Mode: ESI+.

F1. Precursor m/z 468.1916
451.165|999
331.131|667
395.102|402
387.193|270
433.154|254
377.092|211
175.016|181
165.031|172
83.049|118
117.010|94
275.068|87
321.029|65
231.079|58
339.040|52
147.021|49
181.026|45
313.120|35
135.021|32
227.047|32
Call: Precursor loses NH3 to 451.165, H2O + NH3 to 433.154. By mass alone: 83.049 C5H7O+. Retention 529 s.

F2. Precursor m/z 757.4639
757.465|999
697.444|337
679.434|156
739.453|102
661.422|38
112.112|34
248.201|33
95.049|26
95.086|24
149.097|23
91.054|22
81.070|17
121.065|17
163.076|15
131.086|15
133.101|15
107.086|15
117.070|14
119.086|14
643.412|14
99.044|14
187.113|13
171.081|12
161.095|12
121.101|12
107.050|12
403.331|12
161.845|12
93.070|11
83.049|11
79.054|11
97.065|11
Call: Fragment formulas: 739.453 C42H63N2O9+, 697.444 C40H61N2O8+, 679.434 C40H59N2O7+. Ion C42H65N2O10+, likely [M+H]+ of C42H64N2O10; structure open. Retention 533 s.

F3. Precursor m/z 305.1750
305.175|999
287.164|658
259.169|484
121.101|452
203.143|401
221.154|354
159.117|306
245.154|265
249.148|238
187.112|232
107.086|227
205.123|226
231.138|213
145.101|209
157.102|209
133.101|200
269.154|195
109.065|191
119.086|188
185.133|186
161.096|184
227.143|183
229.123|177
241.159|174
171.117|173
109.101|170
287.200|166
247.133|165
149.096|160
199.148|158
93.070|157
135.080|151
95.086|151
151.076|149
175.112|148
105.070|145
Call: Assigned ions: 287.164 C18H23O3+, 259.169 C17H23O2+, 221.154 C14H21O2+, 203.143 C14H19O+. [M+H]+ of C18H24O4; a weak lead is C=C1CCC(C2CC(=O)OC2=O)C(=O)CCC2C1CC2(C)C or something close to it. Retention 533 s.
Chance of each structure for C18H24O4 [M+H]+: 0.22 C=C1CCC(C2CC(=O)OC2=O)C(=O)CCC2C1CC2(C)C; 0.78 other

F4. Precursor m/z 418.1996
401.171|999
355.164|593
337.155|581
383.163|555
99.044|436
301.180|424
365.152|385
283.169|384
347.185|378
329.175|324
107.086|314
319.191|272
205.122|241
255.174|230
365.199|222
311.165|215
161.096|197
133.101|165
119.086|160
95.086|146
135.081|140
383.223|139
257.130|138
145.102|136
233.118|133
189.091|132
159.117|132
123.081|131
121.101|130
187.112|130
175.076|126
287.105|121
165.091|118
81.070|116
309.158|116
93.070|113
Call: Precursor loses H2O + NH3 to 383.163. By mass alone: 159.117 C12H15+, 119.086 C9H11+, 107.086 C8H11+, 99.044 C5H7O2+, 95.086 C7H11+. Retention 534 s.

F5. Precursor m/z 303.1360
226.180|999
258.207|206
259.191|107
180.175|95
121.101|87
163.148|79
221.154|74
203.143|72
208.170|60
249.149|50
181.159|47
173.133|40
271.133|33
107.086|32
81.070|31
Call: Best ion formula, uncertain: C16H24KO3+. Another ion of the same compound would help confirm this. Much of the strong signal is not assigned to this ion. Retention 537 s.

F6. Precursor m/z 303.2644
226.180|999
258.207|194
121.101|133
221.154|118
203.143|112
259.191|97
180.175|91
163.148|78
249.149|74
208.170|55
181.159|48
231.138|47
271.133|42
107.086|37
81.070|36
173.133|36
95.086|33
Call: Peaks explained: 258.207 C14H28NO3+, 226.180 C13H24NO2+. Best ion formula, uncertain: C16H35N2O3+. Retention 538 s.

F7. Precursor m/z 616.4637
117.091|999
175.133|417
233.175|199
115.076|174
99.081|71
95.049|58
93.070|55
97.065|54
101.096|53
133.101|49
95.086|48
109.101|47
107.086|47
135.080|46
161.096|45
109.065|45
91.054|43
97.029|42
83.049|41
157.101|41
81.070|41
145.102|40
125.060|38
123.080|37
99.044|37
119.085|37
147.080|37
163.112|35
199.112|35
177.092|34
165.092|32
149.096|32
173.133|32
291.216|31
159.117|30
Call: Fragments: 233.175 C12H25O4+, 175.133 C9H19O3+, 117.091 C6H13O2+. [M+NH4]+ of C30H62O11; probably PPG (10), CC(O)COC(C)COC(C)COC(C)COC(C)COC(C)COC(C)COC(C)COC(C)COC(C)CO or a near isomer. Class: Organooxygen compounds. Retention 539 s.
Chance of each structure for C30H62O11 [M+NH4]+: 0.22 PPG (10), CC(O)COC(C)COC(C)COC(C)COC(C)COC(C)COC(C)COC(C)COC(C)COC(C)CO; 0.78 other

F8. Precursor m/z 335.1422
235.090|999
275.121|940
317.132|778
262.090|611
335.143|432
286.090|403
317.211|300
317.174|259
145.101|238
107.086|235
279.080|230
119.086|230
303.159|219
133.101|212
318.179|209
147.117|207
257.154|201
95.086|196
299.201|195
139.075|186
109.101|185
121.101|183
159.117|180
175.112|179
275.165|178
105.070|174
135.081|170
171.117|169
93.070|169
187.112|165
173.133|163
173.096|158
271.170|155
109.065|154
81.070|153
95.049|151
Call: Tentative formulas, best first: C17H23N2O3S+ (score 0.77, explains 79%). The first would be C17H22N2O3S as [M+H]+. If C17H23N2O3S+: main product ions: 317.132 C17H21N2O2S+, 286.090 C16H16NO2S+, 275.121 C15H19N2OS+, 262.090 C14H16NO2S+, 235.090 C12H15N2OS+, 107.086 C8H11+. Precursor loses H2O to 317.132, C4H8 to 279.080, C2H4O2 to 275.121. Retention 545 s.

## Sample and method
Source given for the study: Ocean Environmental Samples
Instrument: Q Exactive
Method: Q Exactive
Dataset: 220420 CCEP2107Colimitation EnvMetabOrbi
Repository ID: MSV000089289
